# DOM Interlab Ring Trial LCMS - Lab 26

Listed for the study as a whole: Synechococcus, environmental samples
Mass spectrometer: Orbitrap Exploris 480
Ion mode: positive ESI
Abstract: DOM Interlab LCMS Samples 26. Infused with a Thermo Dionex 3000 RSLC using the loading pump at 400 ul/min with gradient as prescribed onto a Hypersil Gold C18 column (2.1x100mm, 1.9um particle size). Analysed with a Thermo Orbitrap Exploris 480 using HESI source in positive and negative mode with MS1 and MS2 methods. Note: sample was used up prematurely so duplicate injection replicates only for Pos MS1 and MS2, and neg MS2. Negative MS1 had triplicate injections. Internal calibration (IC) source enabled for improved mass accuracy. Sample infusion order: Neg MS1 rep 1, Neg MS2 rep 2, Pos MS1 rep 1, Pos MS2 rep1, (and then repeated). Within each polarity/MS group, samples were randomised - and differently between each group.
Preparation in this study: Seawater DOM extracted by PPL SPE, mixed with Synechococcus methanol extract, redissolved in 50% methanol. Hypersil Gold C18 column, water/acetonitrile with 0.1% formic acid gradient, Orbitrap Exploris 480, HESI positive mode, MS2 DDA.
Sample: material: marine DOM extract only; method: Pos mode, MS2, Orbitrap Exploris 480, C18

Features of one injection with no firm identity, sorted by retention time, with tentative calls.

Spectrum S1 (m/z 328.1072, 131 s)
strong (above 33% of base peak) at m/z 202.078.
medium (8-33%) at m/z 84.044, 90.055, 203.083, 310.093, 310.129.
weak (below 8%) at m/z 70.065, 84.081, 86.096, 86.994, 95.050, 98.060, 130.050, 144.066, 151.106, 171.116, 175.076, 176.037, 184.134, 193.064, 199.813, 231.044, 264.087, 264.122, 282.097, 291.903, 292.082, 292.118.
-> By mass alone: 144.066 C6H10NO3+, 90.055 C3H8NO2+, 84.044 C4H6NO+. Possible markers: 84.044 (glutamate or glutamine fragment). Formula candidates: C20H14N3O2+ (score 0.11, explains 47%). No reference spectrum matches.

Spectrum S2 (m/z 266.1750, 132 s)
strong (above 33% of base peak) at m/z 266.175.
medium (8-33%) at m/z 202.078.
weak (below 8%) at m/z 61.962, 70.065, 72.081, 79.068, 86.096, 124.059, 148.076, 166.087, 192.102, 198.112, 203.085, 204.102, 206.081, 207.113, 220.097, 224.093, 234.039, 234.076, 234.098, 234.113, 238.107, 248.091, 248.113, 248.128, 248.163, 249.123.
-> Best ion formula, uncertain: C15H24NO3+. This spectrum alone may not be enough to confirm it.

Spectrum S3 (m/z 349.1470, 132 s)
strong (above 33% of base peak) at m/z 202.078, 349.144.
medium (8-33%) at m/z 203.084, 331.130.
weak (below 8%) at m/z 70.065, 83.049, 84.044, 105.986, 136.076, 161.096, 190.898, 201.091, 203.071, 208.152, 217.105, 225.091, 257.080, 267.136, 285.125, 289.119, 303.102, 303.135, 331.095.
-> Formula candidates: C19H25O4S+ (score 0.17, explains 43%). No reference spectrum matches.
